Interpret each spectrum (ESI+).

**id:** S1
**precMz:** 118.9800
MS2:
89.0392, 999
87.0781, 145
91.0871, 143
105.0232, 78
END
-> Reads as inorganic or metal-containing ion. This scan alone may not settle the call. RT = 12.7 min

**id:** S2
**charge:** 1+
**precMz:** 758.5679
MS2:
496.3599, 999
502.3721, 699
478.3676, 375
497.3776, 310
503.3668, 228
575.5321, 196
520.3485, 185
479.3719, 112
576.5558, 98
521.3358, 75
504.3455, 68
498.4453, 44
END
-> Tentative composition C42H81NO8P+. This scan alone may not settle the call. RT = 13.1 min

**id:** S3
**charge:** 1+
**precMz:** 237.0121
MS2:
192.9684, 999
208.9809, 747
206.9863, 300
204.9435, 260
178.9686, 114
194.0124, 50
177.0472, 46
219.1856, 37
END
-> Reads as inorganic or metal-containing ion. This scan alone may not settle the call. RT = 12.9 min

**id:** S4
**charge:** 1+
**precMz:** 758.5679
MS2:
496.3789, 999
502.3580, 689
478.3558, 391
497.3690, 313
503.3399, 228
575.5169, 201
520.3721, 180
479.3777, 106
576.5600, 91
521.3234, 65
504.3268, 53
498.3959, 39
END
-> Tentative composition C42H81NO8P+. This scan alone may not settle the call. RT = 13.1 min.
Fragment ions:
521.3234: C26H50O8P+
520.3721: C27H55NO6P+
496.3789: C25H55NO6P+
479.3777: C29H51O5+
478.3558: C28H48NO5+

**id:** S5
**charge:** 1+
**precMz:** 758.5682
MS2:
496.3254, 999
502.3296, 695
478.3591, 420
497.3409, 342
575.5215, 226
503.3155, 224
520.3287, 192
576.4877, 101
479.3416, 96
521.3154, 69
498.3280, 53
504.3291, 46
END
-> Tentative composition C42H81NO8P+. RT = 13.0 min.
Fragment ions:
503.3155: C26H48O7P+
502.3296: C26H49NO6P+
497.3409: C28H50O5P+

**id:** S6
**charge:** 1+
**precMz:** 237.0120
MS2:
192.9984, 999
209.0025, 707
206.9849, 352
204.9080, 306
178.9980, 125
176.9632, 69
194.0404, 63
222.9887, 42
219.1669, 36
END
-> Reads as inorganic or metal-containing ion. This scan alone may not settle the call. RT = 12.9 min

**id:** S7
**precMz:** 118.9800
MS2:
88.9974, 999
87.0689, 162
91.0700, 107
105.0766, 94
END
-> Reads as inorganic or metal-containing ion. This scan alone may not settle the call. RT = 12.8 min

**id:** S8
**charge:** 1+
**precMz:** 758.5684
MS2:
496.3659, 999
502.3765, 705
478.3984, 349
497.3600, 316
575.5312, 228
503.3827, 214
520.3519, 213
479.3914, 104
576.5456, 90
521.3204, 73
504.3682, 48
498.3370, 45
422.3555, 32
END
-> The ion is C42H81NO8P+. This scan alone may not settle the call. RT = 13.1 min

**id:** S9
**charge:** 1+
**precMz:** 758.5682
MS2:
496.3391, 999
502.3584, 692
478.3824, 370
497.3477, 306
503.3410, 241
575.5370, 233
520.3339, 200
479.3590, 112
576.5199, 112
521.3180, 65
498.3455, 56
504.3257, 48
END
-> Tentative composition C42H81NO8P+. This scan alone may not settle the call. RT = 13.0 min.
Fragment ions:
496.3391: C24H51NO7P+

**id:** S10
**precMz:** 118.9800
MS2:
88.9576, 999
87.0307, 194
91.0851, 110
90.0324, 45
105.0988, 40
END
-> Reads as inorganic or metal-containing ion. This scan alone may not settle the call. RT = 13.0 min

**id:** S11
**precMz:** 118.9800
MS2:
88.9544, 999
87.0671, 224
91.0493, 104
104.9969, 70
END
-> Reads as inorganic or metal-containing ion. This scan alone may not settle the call. RT = 13.0 min

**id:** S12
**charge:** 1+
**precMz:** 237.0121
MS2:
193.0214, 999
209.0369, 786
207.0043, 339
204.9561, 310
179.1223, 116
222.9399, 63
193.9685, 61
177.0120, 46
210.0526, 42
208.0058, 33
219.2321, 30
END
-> Reads as inorganic or metal-containing ion. This scan alone may not settle the call. RT = 12.8 min

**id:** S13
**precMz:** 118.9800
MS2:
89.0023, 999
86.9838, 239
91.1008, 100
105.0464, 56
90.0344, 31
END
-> Reads as inorganic or metal-containing ion. This scan alone may not settle the call. RT = 12.6 min

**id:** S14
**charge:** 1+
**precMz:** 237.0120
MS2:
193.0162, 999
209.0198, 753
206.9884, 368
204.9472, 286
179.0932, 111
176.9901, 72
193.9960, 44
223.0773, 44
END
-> Reads as inorganic or metal-containing ion. This scan alone may not settle the call. RT = 12.6 min

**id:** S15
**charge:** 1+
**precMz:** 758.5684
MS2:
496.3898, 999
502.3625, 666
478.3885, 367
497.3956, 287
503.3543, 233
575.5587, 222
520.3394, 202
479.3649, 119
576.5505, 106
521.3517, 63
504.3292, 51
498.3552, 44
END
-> A weak lead: PC 34:2, C42H80NO8P, [M+H]+. This scan alone may not settle the call. RT = 13.0 min.
Fragment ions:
520.3394: C26H51NO7P+
502.3625: C27H53NO5P+
498.3552: C24H53NO7P+
496.3898: C29H55NO3P+
479.3649: C29H52O3P+
478.3885: C29H52NO4+

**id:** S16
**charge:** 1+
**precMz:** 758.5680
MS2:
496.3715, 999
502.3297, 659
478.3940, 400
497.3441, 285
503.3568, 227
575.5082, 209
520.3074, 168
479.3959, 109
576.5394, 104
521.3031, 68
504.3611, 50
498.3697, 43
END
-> Tentative composition C42H81NO8P+. This scan alone may not settle the call. RT = 13.1 min.
Fragment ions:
575.5082: C37H67O4+
520.3074: C25H47NO8P+
502.3297: C26H49NO6P+
498.3697: C28H53NO4P+
496.3715: C25H55NO6P+

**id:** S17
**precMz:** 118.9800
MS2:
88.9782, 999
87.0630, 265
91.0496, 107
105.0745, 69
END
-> Reads as inorganic or metal-containing ion. This scan alone may not settle the call. RT = 12.8 min

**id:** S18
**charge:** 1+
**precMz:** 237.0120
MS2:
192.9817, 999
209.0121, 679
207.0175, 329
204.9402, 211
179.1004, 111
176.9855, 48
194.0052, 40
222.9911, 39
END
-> Reads as inorganic or metal-containing ion. This scan alone may not settle the call. RT = 12.6 min

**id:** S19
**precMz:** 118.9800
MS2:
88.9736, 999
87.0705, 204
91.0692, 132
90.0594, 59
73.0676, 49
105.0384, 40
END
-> Reads as inorganic or metal-containing ion. This scan alone may not settle the call. RT = 12.9 min

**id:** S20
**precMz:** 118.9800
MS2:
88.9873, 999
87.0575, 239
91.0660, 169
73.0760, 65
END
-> Reads as inorganic or metal-containing ion. This scan alone may not settle the call. RT = 12.9 min

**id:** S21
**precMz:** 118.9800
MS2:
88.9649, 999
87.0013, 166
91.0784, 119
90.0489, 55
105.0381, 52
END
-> Reads as inorganic or metal-containing ion. This scan alone may not settle the call. RT = 12.9 min

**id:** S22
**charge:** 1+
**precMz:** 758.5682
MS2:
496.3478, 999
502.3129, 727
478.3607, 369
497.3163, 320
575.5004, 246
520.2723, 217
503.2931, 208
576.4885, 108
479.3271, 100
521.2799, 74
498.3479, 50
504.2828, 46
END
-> Tentative composition C42H81NO8P+. This scan alone may not settle the call. RT = 13.0 min

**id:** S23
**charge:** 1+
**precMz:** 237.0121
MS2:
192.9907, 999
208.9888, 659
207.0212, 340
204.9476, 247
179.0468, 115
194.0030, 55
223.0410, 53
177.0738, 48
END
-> Reads as inorganic or metal-containing ion. This scan alone may not settle the call. RT = 12.9 min

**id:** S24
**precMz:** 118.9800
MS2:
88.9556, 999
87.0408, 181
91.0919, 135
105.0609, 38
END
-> Reads as inorganic or metal-containing ion. This scan alone may not settle the call. RT = 13.1 min

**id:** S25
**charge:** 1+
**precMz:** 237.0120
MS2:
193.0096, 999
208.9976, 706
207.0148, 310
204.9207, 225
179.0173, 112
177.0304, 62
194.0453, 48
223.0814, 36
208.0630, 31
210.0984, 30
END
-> Reads as inorganic or metal-containing ion. This scan alone may not settle the call. RT = 12.8 min

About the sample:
Sample origin: Homo sapiens
Acquired on: LTQ Orbitrap Velos (Thermo Scientific)
Study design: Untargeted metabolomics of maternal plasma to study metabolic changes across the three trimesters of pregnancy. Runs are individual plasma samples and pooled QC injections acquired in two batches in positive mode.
Material: maternal plasma
Title: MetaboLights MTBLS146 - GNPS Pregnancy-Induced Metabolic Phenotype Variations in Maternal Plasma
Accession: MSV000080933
